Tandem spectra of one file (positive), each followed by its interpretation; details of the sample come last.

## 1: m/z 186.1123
57.0701   100 (C4H9+)
81.0697   34 (C6H9+)
85.0283   51 (C4H5O2+)
102.0548   86 (C4H8NO2+)
102.0912   98 (C5H12NO+)
121.1010   25
131.0853   40
141.0696   55
159.0801   76
169.0642   29
Likely formula C9H15NO3 ([M+H]+, ion C9H16NO3+). Estimated probability 0.77. Elutes at 2.2 min.
Candidates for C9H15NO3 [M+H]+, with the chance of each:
- CC(=O)CC(=O)NC(=O)CC(C)C (in silico): 7%
- 2-methyl-N-(3-oxobutanoyl)butanamide, CCC(C)C(=O)NC(=O)CC(C)=O: 6%
- N-(3-oxobutanoyl)pentanamide, CCCCC(=O)NC(=O)CC(C)=O: 4%
- not listed: 83%

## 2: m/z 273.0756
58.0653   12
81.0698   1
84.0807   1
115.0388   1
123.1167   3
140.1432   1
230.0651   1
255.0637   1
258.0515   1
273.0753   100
Tentative composition C15H13O5+. Elutes at 2.2 min.

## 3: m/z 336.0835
55.9346   9
95.0489   7 (C6H7O+)
97.0648   8 (C6H9O+)
121.0282   100 (C7H5O2+)
239.0500   8
257.0811   9
271.0446   10
289.0556   11
294.0606   10
318.0559   8
Likely formula C14H19NO6 ([M+K]+, ion C14H19KNO6+). Another ion of the same compound would help confirm this. Estimated probability 0.85. Elutes at 2.1 min.

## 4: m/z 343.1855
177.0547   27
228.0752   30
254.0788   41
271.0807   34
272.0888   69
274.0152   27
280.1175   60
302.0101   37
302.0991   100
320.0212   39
Likely calcium adduct ion: CaC10H31N4O6+. Estimated probability 0.53. Elutes at 2.3 min.

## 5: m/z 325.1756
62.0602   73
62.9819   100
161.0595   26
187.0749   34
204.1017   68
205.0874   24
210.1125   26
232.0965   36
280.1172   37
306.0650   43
Likely calcium adduct ion: CaC10H29N4O5+. Estimated probability 0.52. Elutes at 2.3 min.

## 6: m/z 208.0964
120.0806   7 (C8H10N+)
130.0650   8 (C9H8N+)
133.0646   6 (C9H9O+)
148.0390   44 (C8H6NO2+)
148.0753   21 (C9H10NO+)
158.0598   13 (C10H8NO+)
161.0466   6
161.0595   6 (C10H9O2+)
176.0703   60 (C10H10NO2+)
208.0965   100 (C11H14NO3+ (precursor))
Likely formula C11H13NO3 ([M+H]+, ion C11H14NO3+). Estimated probability 0.81. Elutes at 2.2 min.

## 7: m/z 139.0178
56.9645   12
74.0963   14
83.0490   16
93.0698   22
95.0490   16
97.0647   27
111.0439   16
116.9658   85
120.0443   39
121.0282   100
No confident formula. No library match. Elutes at 2.2 min.

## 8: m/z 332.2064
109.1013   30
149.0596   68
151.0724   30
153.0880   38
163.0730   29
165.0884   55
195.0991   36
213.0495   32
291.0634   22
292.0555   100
Tentative composition C16H30NO6+. This scan alone may not settle the call. Much of the strong signal is not assigned to this ion. Elutes at 2.3 min.

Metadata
Organism or sample type: Alternaria
Acquired on: Q Exactive
Material: fungal culture extract
Extract: ethyl acetate
Time: 3 weeks
Method: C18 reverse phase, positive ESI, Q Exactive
Study: Chemical and Genetic Fungal Diversity
Tags: LCMS, ALTERNARIA
Repository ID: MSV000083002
